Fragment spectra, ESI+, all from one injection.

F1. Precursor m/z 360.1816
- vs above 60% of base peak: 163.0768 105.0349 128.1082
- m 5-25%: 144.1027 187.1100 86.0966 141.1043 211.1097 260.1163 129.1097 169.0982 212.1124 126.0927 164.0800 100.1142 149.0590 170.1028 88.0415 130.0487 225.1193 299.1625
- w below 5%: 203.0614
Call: Tentative composition C20H26NO5+. Class: Benzene and substituted derivatives. RT = 0.8 min

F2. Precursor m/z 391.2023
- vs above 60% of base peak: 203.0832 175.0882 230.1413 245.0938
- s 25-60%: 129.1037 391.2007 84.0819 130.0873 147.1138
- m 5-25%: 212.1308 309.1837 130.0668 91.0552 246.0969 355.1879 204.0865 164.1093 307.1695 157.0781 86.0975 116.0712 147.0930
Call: Ion C19H27N4O5+, likely [M+H]+ of C19H26N4O5; structure open. RT = 0.8 min.
Structure candidates for C19H26N4O5 [M+H]+, most likely first: NCCCCC(NC(=O)CC1NC(=O)C(Cc2ccccc2)NC1=O)C(=O)O (in silico): 15% | not listed: 85%

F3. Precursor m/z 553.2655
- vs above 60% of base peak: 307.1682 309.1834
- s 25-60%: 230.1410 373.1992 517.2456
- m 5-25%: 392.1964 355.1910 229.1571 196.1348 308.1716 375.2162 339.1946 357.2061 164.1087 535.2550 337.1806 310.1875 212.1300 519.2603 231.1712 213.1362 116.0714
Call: Neutral losses: H2O to 535.2550, 2 H2O to 517.2456, C6H12O6 to 373.1992, C12H20O10 to 229.1571. Small ions: 116.0714 C5H10NO2+. Candidate ion formulas, none certain: C29H37N4O7+ (score 0.19, explains 100%). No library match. RT = 0.9 min

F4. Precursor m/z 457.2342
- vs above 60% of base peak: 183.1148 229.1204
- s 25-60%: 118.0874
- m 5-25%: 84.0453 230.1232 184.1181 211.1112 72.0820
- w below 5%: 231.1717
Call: Tentative composition C20H33N4O8+. Class: Carboxylic acids and derivatives. RT = 0.9 min

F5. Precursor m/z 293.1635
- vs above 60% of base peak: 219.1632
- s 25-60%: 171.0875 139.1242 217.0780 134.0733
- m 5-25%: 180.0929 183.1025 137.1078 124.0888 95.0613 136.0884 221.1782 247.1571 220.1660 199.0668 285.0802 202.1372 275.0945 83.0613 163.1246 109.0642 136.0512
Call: Neutral losses: CH2O2 to 247.1571, C2H2O3 to 219.1632. The ion is C14H21N4O3+. A better scan would help confirm this. RT = 1.0 min

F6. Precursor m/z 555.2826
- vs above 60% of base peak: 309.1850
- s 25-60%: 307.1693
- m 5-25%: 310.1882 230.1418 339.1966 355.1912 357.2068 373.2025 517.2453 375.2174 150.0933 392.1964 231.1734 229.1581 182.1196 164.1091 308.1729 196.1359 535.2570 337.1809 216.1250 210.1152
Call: Neutral losses: C6H12O6 to 375.2174, C12H20O10 to 231.1734. Candidate ion formulas, none certain: C29H39N4O7+ (score 0.17, explains 100%); C34H39N2O5+ (score 0.09, explains 100%). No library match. RT = 1.1 min

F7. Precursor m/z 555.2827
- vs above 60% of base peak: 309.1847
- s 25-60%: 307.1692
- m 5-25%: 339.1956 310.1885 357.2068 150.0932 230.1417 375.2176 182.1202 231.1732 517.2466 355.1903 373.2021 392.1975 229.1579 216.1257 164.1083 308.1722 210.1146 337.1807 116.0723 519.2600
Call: Neutral losses: C6H12O6 to 375.2176, C12H20O10 to 231.1732. Small ions: 116.0723 C5H10NO2+. Candidate ion formulas, none certain: C29H39N4O7+ (score 0.15, explains 95%); C34H39N2O5+ (score 0.09, explains 95%). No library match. RT = 1.1 min

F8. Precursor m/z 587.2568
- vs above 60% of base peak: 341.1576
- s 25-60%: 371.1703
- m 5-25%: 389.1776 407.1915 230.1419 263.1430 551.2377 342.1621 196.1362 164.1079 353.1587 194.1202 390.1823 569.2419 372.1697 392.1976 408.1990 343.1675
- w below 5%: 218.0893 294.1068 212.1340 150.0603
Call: Neutral losses: 2 H2O to 551.2377, C6H12O6 to 407.1915. No formula scored well. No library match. RT = 1.1 min

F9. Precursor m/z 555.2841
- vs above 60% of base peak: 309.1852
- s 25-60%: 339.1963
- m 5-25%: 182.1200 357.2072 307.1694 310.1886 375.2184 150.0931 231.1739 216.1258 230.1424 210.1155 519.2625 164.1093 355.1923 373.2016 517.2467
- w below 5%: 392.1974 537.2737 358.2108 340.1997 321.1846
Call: Neutral losses: C6H12O6 to 375.2184, C12H20O10 to 231.1739. Candidate ion formulas, none certain: C34H39N2O5+ (score 0.12, explains 97%). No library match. RT = 1.2 min

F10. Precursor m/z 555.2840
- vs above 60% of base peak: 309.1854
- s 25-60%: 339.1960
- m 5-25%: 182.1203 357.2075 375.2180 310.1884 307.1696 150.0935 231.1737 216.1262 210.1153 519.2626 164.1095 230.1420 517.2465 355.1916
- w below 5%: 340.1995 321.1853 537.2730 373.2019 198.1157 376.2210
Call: Neutral losses: C6H12O6 to 375.2180, C12H20O10 to 231.1737. No formula scored well. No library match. RT = 1.2 min

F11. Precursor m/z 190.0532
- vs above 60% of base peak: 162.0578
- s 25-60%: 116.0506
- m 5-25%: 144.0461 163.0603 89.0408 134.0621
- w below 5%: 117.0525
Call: Reads as metal adduct ion. RT = 1.3 min

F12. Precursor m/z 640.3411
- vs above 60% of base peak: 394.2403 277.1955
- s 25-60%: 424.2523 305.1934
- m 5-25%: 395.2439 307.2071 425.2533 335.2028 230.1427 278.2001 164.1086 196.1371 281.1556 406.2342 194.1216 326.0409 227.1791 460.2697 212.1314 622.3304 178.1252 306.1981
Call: Candidate ion formulas, none certain: C36H51NO7P+ (score 0.39, explains 100%); C29H55NO12P+ (score 0.18, explains 100%). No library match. RT = 1.4 min

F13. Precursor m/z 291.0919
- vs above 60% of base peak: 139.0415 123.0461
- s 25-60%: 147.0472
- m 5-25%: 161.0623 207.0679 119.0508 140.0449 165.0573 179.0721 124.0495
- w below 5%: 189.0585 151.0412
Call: Tentative composition C12H16N2NaO5+. This ion alone may not settle the call. RT = 1.5 min

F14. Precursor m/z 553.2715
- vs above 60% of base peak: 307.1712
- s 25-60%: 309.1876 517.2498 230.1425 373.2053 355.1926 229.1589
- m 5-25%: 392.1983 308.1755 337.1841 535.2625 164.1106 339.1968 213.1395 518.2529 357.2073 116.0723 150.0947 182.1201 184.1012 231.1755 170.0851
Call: Neutral losses: H2O to 535.2625, 2 H2O to 517.2498, C6H12O6 to 373.2053. Small ions: 116.0723 C5H10NO2+. No formula scored well. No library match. RT = 1.5 min

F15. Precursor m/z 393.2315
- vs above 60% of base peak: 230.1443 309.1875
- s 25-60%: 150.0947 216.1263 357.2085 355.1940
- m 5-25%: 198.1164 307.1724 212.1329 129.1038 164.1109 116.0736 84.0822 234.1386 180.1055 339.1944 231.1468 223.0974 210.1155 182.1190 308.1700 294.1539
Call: Neutral losses: 2 H2O to 357.2085. Small ions: 84.0822 C5H10N+. No formula scored well. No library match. RT = 1.6 min

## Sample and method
Organism or sample type: Homo sapiens
MS platform: maXis
Preparation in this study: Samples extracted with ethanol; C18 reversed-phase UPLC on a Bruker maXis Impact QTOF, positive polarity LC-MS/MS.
Clinical group: healthy late preterm infant
Method: C18 RP-UPLC maXis Impact positive mode
Material: feces
